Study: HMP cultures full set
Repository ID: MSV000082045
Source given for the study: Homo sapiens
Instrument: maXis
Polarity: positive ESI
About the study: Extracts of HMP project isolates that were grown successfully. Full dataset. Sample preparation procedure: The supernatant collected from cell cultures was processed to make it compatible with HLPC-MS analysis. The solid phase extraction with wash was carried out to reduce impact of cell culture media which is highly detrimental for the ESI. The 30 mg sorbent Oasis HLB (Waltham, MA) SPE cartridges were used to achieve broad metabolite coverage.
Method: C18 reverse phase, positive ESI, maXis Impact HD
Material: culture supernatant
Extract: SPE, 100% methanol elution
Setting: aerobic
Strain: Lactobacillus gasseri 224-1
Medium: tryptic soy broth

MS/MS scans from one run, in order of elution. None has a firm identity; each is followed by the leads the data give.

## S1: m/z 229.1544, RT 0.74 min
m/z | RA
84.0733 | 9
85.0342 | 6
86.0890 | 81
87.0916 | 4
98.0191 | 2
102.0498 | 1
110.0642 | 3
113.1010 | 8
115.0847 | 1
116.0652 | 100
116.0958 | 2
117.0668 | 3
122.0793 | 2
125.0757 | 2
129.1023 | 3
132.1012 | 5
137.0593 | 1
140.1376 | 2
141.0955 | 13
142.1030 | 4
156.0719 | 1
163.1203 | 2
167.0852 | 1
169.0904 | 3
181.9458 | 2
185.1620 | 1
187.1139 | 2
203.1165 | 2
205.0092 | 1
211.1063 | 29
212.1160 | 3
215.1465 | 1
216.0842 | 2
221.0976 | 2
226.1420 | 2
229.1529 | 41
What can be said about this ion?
Best ion formula, uncertain: C11H21N2O3+. A better scan would help confirm this. Some main peaks are unassigned, so the spectrum may be mixed.

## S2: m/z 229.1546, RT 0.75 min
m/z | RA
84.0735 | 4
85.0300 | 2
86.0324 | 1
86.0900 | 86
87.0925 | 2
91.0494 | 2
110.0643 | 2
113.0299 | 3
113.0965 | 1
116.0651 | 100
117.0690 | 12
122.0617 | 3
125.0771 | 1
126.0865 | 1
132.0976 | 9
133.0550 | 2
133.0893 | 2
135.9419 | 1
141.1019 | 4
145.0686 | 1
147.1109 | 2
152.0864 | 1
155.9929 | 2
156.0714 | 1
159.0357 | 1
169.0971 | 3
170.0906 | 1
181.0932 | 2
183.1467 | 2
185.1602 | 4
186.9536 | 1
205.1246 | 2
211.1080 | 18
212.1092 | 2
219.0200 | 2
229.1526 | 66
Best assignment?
Ion formula C11H21N2O3+; adduct and structure open. A better scan would help confirm this. Some main peaks are unassigned, so the spectrum may be mixed.

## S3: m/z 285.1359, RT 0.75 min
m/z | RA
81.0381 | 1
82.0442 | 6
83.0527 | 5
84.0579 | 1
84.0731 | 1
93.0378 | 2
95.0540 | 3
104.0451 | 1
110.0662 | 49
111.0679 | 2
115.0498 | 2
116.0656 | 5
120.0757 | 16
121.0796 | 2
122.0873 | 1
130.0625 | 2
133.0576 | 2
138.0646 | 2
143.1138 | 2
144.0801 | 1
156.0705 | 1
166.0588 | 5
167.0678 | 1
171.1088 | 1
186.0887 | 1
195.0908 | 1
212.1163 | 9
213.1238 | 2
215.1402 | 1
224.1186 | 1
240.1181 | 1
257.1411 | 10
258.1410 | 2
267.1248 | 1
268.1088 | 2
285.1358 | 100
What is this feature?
Best ion formula, uncertain: C15H17N4O2+. A better scan would help confirm this.

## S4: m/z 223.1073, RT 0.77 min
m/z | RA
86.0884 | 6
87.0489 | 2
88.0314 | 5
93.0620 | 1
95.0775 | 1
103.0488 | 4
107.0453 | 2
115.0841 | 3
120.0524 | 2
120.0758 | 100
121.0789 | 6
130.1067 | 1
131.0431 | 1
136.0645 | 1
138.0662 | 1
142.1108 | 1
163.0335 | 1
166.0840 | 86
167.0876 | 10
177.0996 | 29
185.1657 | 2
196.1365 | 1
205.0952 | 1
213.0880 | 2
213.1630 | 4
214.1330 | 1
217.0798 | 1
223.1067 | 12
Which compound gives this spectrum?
Ion formula C11H15N2O3+; adduct and structure open. A better scan would help confirm this. Some main peaks are unassigned, so the spectrum may be mixed.

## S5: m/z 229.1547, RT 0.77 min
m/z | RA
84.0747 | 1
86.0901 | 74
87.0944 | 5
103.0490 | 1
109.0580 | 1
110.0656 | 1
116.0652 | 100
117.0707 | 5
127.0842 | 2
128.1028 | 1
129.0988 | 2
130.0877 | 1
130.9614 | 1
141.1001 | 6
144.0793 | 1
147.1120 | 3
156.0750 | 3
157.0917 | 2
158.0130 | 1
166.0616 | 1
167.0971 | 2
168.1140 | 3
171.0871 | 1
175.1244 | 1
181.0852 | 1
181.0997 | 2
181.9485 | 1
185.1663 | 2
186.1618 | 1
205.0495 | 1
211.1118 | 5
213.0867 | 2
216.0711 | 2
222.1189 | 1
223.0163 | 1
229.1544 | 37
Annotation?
Ion formula C11H21N2O3+; adduct and structure open. A better scan would help confirm this. Some main peaks are unassigned, so the spectrum may be mixed.

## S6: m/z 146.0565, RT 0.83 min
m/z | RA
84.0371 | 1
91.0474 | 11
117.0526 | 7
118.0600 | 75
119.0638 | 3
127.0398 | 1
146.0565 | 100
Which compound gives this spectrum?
Ranked ion formulas (unconfirmed): C4H8N3O3+ 0.10.

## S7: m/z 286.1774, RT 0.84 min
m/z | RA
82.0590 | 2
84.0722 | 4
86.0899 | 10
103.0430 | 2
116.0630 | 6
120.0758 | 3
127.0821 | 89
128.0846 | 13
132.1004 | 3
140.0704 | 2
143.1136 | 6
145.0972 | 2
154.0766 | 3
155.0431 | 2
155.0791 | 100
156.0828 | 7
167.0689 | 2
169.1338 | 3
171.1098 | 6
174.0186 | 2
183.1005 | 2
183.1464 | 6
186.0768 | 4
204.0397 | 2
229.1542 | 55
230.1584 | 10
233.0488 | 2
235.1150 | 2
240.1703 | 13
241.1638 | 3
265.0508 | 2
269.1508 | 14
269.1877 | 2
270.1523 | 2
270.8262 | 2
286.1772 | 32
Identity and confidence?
Ion formula C13H24N3O4+; adduct and structure open. A better scan would help confirm this. Some main peaks are unassigned, so the spectrum may be mixed.

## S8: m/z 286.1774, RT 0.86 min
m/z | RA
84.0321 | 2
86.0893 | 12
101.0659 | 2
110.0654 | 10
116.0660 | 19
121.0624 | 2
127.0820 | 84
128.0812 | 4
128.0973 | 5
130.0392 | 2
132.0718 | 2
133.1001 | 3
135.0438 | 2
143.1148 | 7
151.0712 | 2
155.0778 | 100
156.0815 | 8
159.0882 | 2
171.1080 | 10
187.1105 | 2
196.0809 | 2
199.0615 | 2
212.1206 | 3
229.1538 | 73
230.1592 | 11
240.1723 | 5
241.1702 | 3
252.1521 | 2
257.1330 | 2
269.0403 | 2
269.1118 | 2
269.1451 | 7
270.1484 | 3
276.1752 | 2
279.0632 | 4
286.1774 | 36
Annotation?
Ion formula C13H24N3O4+; adduct and structure open. A better scan would help confirm this. Some main peaks are unassigned, so the spectrum may be mixed.

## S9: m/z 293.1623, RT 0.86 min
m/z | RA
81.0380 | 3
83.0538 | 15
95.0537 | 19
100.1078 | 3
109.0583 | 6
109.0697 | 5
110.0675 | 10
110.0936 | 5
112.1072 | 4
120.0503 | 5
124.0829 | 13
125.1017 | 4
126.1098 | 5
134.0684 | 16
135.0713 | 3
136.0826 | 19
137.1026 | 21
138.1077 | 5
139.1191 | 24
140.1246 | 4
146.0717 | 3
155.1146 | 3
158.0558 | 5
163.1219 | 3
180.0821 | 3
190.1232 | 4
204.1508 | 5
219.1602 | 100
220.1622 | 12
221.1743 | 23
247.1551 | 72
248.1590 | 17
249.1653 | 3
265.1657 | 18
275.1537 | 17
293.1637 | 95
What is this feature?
Ranked ion formulas (unconfirmed): C14H21N4O3+ 0.29. Precursor loses CO to 265.1657, CH2O2 to 247.1551, C2H2O3 to 219.1602.

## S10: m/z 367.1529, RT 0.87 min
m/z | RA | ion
117.0597 | 10 | 
118.0611 | 25 | 
129.0662 | 10 | C5H9N2O2+
130.0624 | 26 | 
132.0730 | 12 | 
144.0772 | 59 | 
145.0807 | 11 | 
146.0564 | 98 | 
156.0765 | 29 | 
168.0797 | 22 | C12H10N+
170.0566 | 19 | C8H10O4+•
172.0666 | 12 | 
182.0431 | 9 | C8H8NO4+
182.0898 | 8 | 
183.0935 | 10 | 
184.0723 | 12 | C9H12O4+•
188.0692 | 67 | C11H10NO2+
189.0741 | 11 | 
218.0646 | 19 | C8H12NO6+
222.0997 | 7 | 
223.0997 | 9 | 
229.0966 | 77 | C13H13N2O2+
230.0861 | 8 | 
240.0956 | 13 | 
258.1097 | 16 | 
276.1279 | 11 | 
277.1287 | 8 | 
284.0992 | 7 | 
296.0954 | 8 | 
304.1386 | 9 | 
321.1480 | 10 | 
331.1285 | 28 | C17H19N2O5+
332.1167 | 40 | 
349.1405 | 100 | C17H21N2O6+
350.1436 | 21 | 
367.1554 | 15 | 
What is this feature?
Likely 1-beta-D-Glucopyranosyl-L-tryptophan, NC(Cc1cn(C2OC(CO)C(O)C(O)C2O)c2ccccc12)C(=O)O or a close isomer (C17H22N2O7, [M+H]+).
Ranked candidates for C17H22N2O7 [M+H]+: 1-beta-D-Glucopyranosyl-L-tryptophan, NC(Cc1cn(C2OC(CO)C(O)C(O)C2O)c2ccccc12)C(=O)O, p=0.19; Tryptophan 2-C-mannoside, NC(Cc1c(C2OC(CO)C(O)C(O)C2O)[nH]c2ccccc12)C(=O)O, p=0.11; something else, p=0.70

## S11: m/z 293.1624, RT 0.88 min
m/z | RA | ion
83.0544 | 5 | 
84.0384 | 2 | 
86.0894 | 4 | 
95.0545 | 9 | 
100.1062 | 2 | 
109.0587 | 3 | 
110.0683 | 2 | 
120.0763 | 3 | C3H10N3O2+
122.0658 | 3 | 
124.0842 | 5 | 
129.0946 | 2 | 
134.0685 | 7 | 
136.0830 | 9 | 
137.1008 | 7 | 
138.1086 | 2 | 
139.1187 | 16 | 
141.0639 | 3 | 
158.0586 | 2 | 
162.0880 | 2 | 
163.1236 | 2 | 
177.1366 | 2 | 
202.1329 | 3 | C12H16N3+
204.1494 | 4 | C12H18N3+
219.1588 | 58 | C12H19N4+
220.1638 | 12 | 
221.1743 | 25 | C12H21N4+
222.1800 | 5 | 
247.1086 | 5 | C13H15N2O3+
247.1549 | 64 | C13H19N4O+
248.1156 | 2 | 
248.1577 | 10 | 
249.1691 | 2 | 
265.1691 | 17 | 
275.1510 | 18 | C14H19N4O2+
276.1563 | 3 | 
293.1620 | 100 | C14H21N4O3+ (precursor)
Best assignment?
Best ion formula, uncertain: C14H21N4O3+. A better scan would help confirm this.

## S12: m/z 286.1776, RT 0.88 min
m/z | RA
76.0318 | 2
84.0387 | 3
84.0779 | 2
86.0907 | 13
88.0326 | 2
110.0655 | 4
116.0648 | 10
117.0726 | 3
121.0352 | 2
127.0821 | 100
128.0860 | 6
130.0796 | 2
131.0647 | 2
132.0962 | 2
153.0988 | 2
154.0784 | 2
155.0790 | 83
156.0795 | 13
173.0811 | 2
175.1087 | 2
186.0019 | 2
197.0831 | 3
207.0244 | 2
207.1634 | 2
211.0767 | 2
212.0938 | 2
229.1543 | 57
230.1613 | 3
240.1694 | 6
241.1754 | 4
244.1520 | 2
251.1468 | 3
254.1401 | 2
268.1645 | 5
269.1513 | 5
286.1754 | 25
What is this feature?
Best ion formula, uncertain: C13H24N3O4+. A better scan would help confirm this. Some main peaks are unassigned, so the spectrum may be mixed.

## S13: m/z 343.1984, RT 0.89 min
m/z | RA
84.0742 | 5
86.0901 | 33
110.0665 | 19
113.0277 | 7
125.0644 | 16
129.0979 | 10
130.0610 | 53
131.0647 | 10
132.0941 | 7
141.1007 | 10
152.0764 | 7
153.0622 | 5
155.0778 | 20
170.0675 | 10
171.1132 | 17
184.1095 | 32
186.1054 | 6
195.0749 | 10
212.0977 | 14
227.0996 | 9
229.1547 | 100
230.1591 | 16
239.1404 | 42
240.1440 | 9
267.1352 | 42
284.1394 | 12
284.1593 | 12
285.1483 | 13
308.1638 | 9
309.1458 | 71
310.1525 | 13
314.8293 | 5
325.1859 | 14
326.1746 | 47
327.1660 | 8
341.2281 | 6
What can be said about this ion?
Ranked ion formulas (unconfirmed): C15H27N4O5+ 0.47. Precursor loses H2O to 325.1859.

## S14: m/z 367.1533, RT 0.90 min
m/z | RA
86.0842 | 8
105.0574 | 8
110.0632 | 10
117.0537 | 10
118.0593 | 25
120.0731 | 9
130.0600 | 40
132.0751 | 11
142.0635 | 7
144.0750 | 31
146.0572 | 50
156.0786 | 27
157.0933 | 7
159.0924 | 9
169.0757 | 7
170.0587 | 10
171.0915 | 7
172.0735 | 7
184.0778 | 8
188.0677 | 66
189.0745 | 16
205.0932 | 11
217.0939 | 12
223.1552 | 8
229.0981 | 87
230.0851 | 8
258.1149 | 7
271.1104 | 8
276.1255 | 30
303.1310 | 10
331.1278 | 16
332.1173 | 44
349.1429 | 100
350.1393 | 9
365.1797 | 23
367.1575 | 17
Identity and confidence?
Ion formula C17H23N2O7+; adduct and structure open.

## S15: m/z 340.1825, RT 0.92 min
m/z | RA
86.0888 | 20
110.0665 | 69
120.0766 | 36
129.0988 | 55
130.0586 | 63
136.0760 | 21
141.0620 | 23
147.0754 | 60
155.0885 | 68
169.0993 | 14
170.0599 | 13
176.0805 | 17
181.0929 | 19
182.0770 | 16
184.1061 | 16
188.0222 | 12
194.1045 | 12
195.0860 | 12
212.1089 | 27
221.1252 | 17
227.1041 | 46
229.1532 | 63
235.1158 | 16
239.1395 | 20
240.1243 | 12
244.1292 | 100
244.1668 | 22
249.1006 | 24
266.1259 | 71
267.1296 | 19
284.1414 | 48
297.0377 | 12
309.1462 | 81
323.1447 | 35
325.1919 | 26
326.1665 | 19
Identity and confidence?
Fragments with one fitting formula: 147.0754 C5H11N2O3+, 136.0760 C8H10NO+.

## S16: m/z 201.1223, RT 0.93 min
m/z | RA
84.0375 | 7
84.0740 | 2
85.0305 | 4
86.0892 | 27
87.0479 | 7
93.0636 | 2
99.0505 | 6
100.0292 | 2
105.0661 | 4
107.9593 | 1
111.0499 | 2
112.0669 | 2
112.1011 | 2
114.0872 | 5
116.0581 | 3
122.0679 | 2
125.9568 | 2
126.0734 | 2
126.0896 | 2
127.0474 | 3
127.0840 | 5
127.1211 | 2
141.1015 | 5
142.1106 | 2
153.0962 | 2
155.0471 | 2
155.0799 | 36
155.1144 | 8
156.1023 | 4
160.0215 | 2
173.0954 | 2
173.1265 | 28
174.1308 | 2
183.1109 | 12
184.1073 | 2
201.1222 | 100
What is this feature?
Best ion formula, uncertain: C9H17N2O3+. A better scan would help confirm this.
